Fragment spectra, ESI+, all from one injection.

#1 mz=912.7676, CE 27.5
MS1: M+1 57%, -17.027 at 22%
strong (>30%): 81.0703 [C6H9+] 95.0859 [C7H11+] 99.0809 [C6H11O+] 279.2326 [C18H31O2+] 599.5063 [C39H67O4+] 615.5000 [C39H67O5+]
medium (5-30%): 67.0545 [C5H7+] 71.0859 [C5H11+] 91.9538 107.0859 [C8H11+] 109.1016 [C8H13+] 147.1179 [C11H15+] 165.1281 [C11H17O+] 263.2397 [C18H31O+]
Which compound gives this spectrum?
Best ion formula, uncertain: C57H102NO7+. Retention time: 1052 s.

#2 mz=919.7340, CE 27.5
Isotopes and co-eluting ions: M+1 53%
strong (>30%): 919.7393 [C57H100NaO7+ precursor]
medium (5-30%): 91.9503 319.2255 637.4850 639.4968 668.6354 792.6293 [C49H85NaO6+•]
weak (<5%): 67.0546 [C5H7+] 95.0857 [C7H11+] 383.3014 392.8375 601.5190 654.0435 726.5524
Annotation?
Best ion formula, uncertain: C57H100NaO7+. Retention time: 1054 s.

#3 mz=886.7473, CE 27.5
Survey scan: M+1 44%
strong (>30%): 81.0702 [C6H9+] 91.9529 95.0859 [C7H11+] 99.0809 [C6H11O+] 123.1173 [C9H15+] 135.1173 [C10H15+] 589.4850 [C37H65O5+] 601.5173 [C39H69O4+]
medium (5-30%): 71.0857 [C5H11+] 109.1018 [C8H13+] 121.1016 [C9H13+] 133.1020 [C10H13+] 527.8297 599.5084 [C39H67O4+]
Identity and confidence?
Best ion formula, uncertain: C55H100NO7+. Retention time: 1056 s.

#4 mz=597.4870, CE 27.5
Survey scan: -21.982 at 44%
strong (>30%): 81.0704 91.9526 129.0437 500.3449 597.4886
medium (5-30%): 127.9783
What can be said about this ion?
Best ion formula, uncertain: C37H66NaO4+. This ion alone may not settle the call. Some main peaks are unassigned, so the spectrum may be mixed. Retention time: 1057 s.

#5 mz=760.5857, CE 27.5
strong (>30%): 95.0859 [C7H11+] 184.0741 [C5H15NO4P+] 439.3791 [C27H51O4+]
medium (5-30%): 57.0704 [C4H9+] 67.0546 [C5H7+] 71.0858 [C5H11+] 81.0702 [C6H9+] 85.1017 [C6H13+] 109.1015 [C8H13+] 119.0861 [C9H11+] 183.1752 [C12H23O+] 203.1795 [C15H23+] 257.2121 [C15H29O3+] 269.2272 [C20H29+]
Identity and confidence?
Best ion formula, uncertain: C42H83NO8P+. Likely class: Glycerophospholipids. The spectrum may be mixed. Retention time: 1056 s.

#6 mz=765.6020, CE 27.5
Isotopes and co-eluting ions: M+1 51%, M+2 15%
strong (>30%): 565.4255 [C35H58NaO4+] 765.6030 [C47H82NaO6+ precursor]
medium (5-30%): 57.0703 [C4H9+] 71.0859 [C5H11+] 81.0704 [C6H9+] 91.9538 95.0861 [C7H11+] 109.1019 [C8H13+] 183.1755 [C12H23O+] 257.2118 [C15H29O3+] 327.2312 439.3792 461.3625 543.4408
Which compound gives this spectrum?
Best ion formula, uncertain: C47H82NaO6+. Retention time: 1052 s.

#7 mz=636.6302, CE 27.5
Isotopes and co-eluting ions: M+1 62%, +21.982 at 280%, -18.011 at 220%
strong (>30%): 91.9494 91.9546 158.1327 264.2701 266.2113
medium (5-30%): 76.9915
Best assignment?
Best ion formula, uncertain: C41H82NO3+. Some main peaks are unassigned, so the spectrum may be mixed. Retention time: 1054 s.

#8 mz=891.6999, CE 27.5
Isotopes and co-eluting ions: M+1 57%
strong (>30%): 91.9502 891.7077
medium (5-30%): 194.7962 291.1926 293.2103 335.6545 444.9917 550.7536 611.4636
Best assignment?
Best ion formula, uncertain: C55H96NaO7+. A better scan would help confirm this. Retention time: 1056 s.

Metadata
Mass spectrometer: Thermo Q Exactive Orbitrap
Run type: pooled QC
Sample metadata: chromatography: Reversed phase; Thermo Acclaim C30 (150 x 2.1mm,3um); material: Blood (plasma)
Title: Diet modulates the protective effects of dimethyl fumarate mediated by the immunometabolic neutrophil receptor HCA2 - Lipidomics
